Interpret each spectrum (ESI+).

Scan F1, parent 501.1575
501.1572:100[C20H30NaO13+ (precursor)] 137.0596:25[C8H9O2+] 317.0840:6[C11H18NaO9+] 207.0619:2[C9H12NaO4+] 297.0311:2 317.0502:1[C12H13O10+] 138.0624:1 294.0470:1
Call: [M+Na]+ of C20H30O13; a weak lead is Kelampayoside A, COc1cc(OC2OC(COC3OCC(O)(CO)C3O)C(O)C(O)C2O)cc(OC)c1OC or something close to it. Retention 0.8 min.
Structure candidates for C20H30O13 [M+Na]+, most likely first: Kelampayoside A, COc1cc(OC2OC(COC3OCC(O)(CO)C3O)C(O)C(O)C2O)cc(OC)c1OC: 10%; COc1cc(OC2OC(COC3OCC(O)C(O)C3O)C(O)C(O)C2O)cc(OC)c1OC: 5%; none of these: 85%

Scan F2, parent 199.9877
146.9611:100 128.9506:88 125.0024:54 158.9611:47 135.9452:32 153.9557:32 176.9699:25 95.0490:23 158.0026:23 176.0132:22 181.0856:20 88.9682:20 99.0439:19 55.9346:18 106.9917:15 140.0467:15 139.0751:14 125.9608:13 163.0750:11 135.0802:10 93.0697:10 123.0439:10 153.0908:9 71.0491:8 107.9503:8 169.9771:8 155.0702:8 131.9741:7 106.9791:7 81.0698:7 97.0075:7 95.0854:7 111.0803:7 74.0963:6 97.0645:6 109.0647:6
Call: Reads as iron adduct ion (FeC5H8N2O3+). Retention 0.7 min.

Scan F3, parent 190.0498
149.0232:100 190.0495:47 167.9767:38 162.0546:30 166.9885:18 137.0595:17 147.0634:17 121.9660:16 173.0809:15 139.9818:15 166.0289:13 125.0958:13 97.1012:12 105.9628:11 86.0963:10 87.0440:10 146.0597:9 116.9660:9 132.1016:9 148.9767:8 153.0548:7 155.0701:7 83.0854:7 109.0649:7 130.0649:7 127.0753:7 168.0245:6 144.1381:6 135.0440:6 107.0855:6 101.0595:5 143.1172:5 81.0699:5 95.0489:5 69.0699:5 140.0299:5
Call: Best ion formula, uncertain: C10H8NO3+. Another ion of the same compound would help confirm this. Much of the strong signal is not assigned to this ion. Retention 0.7 min.

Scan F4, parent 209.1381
96.0807:100 89.0596:95[C4H9O2+] 133.0858:43[C6H13O3+ (C3H8O2 lost)] 59.0493:38[C3H7O+] 103.0752:29[C5H11O2+] 113.1072:28 177.0544:25 55.0181:17[C3H3O+] 191.0698:13 149.0596:13 69.0699:11[C5H9+] 121.0647:10[C8H9O+ (CH12O4 lost)] 87.0440:9[C4H7O2+] 185.9871:8 148.1119:7 149.0958:7 186.9650:6 151.0755:6 93.0698:6[C7H9+] 167.9765:6 99.0439:6[C5H7O2+] 107.0702:6[C4H11O3+] 145.0280:6 123.0802:6[C8H11O+ (CH10O4 lost)] 107.0853:5[C8H11+] 169.0495:5 163.0752:5 151.0963:5[C6H15O4+ (C3H6O lost)] 151.1115:5 191.1061:5 109.0646:5[C7H9O+] 191.1426:5 131.0490:4 71.0491:4[C4H7O+] 135.0802:4 181.0856:4
Call: C9H21O5+; most likely C9H20O5 as [M+H]+. No structure assigned. Retention 0.8 min.
Structure candidates for C9H20O5 [M+H]+, most likely first: COCCOCCOCCOCCO: 17%; 3-[2-[2-(2-hydroxyethoxy)ethoxy]ethoxy]propan-1-ol, OCCCOCCOCCOCCO (in silico): 4%; none of these: 79%

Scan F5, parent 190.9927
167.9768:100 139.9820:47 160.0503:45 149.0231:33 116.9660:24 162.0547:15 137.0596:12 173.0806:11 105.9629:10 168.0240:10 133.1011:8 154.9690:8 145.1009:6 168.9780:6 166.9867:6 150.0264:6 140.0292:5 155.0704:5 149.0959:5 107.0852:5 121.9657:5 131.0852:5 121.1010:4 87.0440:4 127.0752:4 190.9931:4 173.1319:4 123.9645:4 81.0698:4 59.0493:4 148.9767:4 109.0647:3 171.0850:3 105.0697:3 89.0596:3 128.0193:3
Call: Reads as inorganic or metal-containing ion. Retention 0.8 min.

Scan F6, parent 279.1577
149.0231:100[C8H5O3+] 87.0440:38[C4H7O2+] 86.0600:26 236.1494:25 117.9595:25 89.0595:23 158.9612:19 103.0388:17[C4H7O3+] 215.9267:15 214.9641:14 57.0702:12[C4H9+] 176.9719:12 81.0699:11[C6H9+] 237.0907:11 135.9699:10 99.0441:10[C5H7O2+] 123.0441:9[C7H7O2+] 123.0802:9[C8H11O+] 109.0648:9[C7H9O+] 71.0856:8[C5H11+] 85.0396:8 211.0746:8 125.0962:8[C8H13O+] 225.0907:8 233.9377:8 107.0493:8[C7H7O+] 135.0805:8[C9H11O+] 221.0787:6 101.0598:5[C5H9O2+] 107.0854:5[C8H11+] 131.0700:5[C6H11O3+] 95.0490:4[C6H7O+] 232.9759:4 128.9509:4 237.9792:4 239.0874:4
Call: C16H23O4+; most likely C16H22O4 as [M+H]+. No structure assigned. This scan alone may not settle the call. Retention 0.7 min.
Structure candidates for C16H22O4 [M+H]+, most likely first: Dibutyl phthalate, CCCCOC(=O)c1ccccc1C(=O)OCCCC: 14%; Diisobutyl phthalate, CC(C)COC(=O)c1ccccc1C(=O)OCC(C)C: 9%; MEHP, CCCCC(CC)COC(=O)c1ccccc1C(=O)O: 8%; Di-tert-butyl phthalate, CC(C)(C)OC(=O)c1ccccc1C(=O)OC(C)(C)C: 5%; Octyl hydrogen phthalate, CCCCCCCCOC(=O)c1ccccc1C(=O)O: 4%; none of these: 60%

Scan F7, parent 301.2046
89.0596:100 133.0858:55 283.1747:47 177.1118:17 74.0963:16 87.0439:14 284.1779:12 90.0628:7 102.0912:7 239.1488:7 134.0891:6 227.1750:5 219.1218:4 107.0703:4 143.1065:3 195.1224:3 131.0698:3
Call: Tentatively Hexaethylene glycol, OCCOCCOCCOCCOCCOCCO (C12H26O7, [M+NH4]+). The selected precursor is its M+1 isotope peak. Retention 0.7 min.

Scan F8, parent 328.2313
89.0596:100[C4H9O2+] 283.1748:84[C12H27O7+ (C2H7N lost)] 103.0389:53[C4H7O3+] 133.0858:51[C6H13O3+] 159.0651:33[C7H11O4+] 87.0440:19[C4H7O2+] 177.1119:18[C8H17O4+] 227.1748:17 265.1267:17 207.0299:15 115.0389:15[C5H7O3+] 90.0912:11 159.0815:10 239.1485:9[C10H23O6+ (C4H11NO lost)] 107.0703:8[C4H11O3+] 117.0181:8[C4H5O4+] 311.1313:7 103.0754:7[C5H11O2+] 293.1219:6 71.0128:6[C3H3O2+] 247.1355:6 328.2305:5[C14H34NO7+ (precursor)] 115.0559:5 163.0963:5[C7H15O4+] 284.1792:5 195.1230:5[C8H19O5+] 99.0439:5[C5H7O2+] 247.1148:4 283.1423:3 59.0494:3
Call: C14H34NO7+; most likely C14H30O7 as [M+NH4]+. No structure assigned. Likely class: Organooxygen compounds. Retention 0.6 min.
Structure candidates for C14H30O7 [M+NH4]+, most likely first: CCOCCOCCOCCOCCOCCOCCO: 31%; CCC(O)COCCOCCOCCOCCOCCO: 4%; none of these: 65%

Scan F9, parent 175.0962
87.0440:100[C4H7O2+ (C4H8O2 lost)] 125.0023:58 158.0026:18 141.0908:16 106.9918:15 97.0647:12[C6H9O+ (C2H6O3 lost)] 97.0075:10 83.0854:9[C6H11+ (C2H4O4 lost)] 111.0803:8[C7H11O+ (CH2O2 + H2O lost)] 59.0493:7[C3H7O+] 139.0752:7[C8H11O2+ (2 H2O lost)] 69.0335:5[C4H5O+] 132.0256:4 148.0184:4 159.0764:4 143.0812:4 175.0967:4[C8H15O4+ (precursor)] 113.0594:4 56.9650:4 157.0855:3 55.0544:3 131.0356:3 85.0284:3 132.0434:3
Call: C8H15O4+; most likely C8H14O4 as [M+H]+. No structure assigned. Retention 0.7 min.

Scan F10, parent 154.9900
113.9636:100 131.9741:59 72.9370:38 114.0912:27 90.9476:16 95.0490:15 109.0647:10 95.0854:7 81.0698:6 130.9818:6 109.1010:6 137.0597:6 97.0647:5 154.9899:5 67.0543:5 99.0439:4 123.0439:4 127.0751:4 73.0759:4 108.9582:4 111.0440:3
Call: Reads as iron adduct ion (FeC4H7N2O+). Retention 0.8 min.

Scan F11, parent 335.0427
273.0062:100[C10H9O7S+ (C2H6O2 lost)] 228.9797:47[C8H5O6S+] 317.1199:9 274.0090:6 137.0597:4[C8H9O2+] 167.0705:4 215.0366:3 138.0637:3 168.0744:3
Call: C12H15O9S+; most likely C12H14O9S as [M+H]+. No structure assigned. Likely class: Benzene and substituted derivatives. Retention 0.9 min.
Structure candidates for C12H14O9S [M+H]+, most likely first: 3,5-bis(2-hydroxyethoxycarbonyl)benzenesulfonic acid, O=C(OCCO)c1cc(C(=O)OCCO)cc(S(=O)(=O)O)c1: 44%; 3-[2-(2-hydroxyethoxy)ethoxycarbonyl]-5-sulfobenzoic acid, O=C(O)c1cc(C(=O)OCCOCCO)cc(S(=O)(=O)O)c1: 8%; none of these: 48%

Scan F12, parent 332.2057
149.0595:100[C9H9O2+] 167.0700:26[C9H11O3+] 137.0596:21[C8H9O2+] 105.0335:8[C7H5O+] 86.0963:6 150.0630:6 89.0596:4 332.2078:3[C16H30NO6+ (precursor)]
Call: Best ion formula, uncertain: C16H30NO6+. This scan alone may not settle the call. Retention 0.7 min.

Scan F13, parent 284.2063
239.1486:100[C10H23O6+ (C2H7N lost)] 89.0596:61[C4H9O2+] 133.0858:49[C6H13O3+] 177.1119:9 240.1521:7 151.0963:4[C6H15O4+] 284.2065:3[C12H30NO6+ (precursor)] 195.1227:3
Call: Tentatively 3,6,9,12,15-Pentaoxaheptadecan-1-ol, CCOCCOCCOCCOCCOCCO (C12H26O6, [M+NH4]+). Likely class: Organooxygen compounds. Retention 0.7 min.
Structure candidates for C12H26O6 [M+NH4]+, most likely first: 3,6,9,12,15-Pentaoxaheptadecan-1-ol, CCOCCOCCOCCOCCOCCO: 55%; none of these: 45%

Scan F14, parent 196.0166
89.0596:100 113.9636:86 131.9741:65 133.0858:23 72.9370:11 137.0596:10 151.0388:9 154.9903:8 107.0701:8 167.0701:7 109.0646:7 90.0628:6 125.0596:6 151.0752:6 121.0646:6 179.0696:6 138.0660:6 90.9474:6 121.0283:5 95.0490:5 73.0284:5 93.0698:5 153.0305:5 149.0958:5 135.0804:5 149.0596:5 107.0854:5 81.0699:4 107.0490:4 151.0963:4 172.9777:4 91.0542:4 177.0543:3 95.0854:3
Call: Reads as metal adduct ion. Retention 0.8 min.

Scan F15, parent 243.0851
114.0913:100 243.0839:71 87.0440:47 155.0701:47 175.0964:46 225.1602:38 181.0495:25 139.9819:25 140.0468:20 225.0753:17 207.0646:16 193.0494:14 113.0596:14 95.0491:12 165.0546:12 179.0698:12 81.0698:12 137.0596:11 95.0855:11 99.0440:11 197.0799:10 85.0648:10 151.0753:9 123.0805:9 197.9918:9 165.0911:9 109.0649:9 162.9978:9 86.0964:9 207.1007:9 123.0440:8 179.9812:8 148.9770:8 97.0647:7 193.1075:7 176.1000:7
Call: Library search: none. No formula scored well. Precursor loses H2O to 225.0753, 2 H2O to 207.0646, CH2O2 + H2O to 179.0698. Small ions: 165.0911 C10H13O2+, 155.0701 C8H11O3+, 151.0753 C9H11O2+, 137.0596 C8H9O2+, 123.0805 C8H11O+, 123.0440 C7H7O2+, 113.0596 C6H9O2+, 109.0649 C7H9O+, 99.0440 C5H7O2+, 97.0647 C6H9O+, 95.0855 C7H11+, 95.0491 C6H7O+, 87.0440 C4H7O2+, 85.0648 C5H9O+, 81.0698 C6H9+. Retention 0.6 min.

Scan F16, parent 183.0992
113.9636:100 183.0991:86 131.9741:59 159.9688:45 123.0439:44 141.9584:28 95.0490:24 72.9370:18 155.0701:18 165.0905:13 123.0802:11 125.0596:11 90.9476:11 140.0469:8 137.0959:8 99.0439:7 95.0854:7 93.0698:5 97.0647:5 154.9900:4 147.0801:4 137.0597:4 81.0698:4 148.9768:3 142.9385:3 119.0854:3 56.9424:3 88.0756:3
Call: Best ion formula, uncertain: C6H11N6O+. This scan alone may not settle the call. Much of the strong signal is not assigned to this ion. Retention 0.8 min.

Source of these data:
Source given for the study: built environment
Instrument: Q Exactive
Run details: setting: office building; material: linoleum surface swab; method: C18 positive ESI Q Exactive Plus; surface location: floor_addIfOfficeOrLab; extract: 50% ethanol
Data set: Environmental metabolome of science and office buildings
